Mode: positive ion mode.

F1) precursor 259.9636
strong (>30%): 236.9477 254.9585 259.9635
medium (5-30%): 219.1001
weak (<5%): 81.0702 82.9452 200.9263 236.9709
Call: Reads as inorganic or metal-containing ion. (p = 0.65). Retention time: 38 s.

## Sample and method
Source given for the study: environmental samples
Instrument: Q Exactive
Study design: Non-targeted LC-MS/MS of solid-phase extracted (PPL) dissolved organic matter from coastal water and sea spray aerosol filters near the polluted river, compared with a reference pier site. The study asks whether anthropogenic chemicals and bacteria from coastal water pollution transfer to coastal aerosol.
Material: aerosol filter extract
Data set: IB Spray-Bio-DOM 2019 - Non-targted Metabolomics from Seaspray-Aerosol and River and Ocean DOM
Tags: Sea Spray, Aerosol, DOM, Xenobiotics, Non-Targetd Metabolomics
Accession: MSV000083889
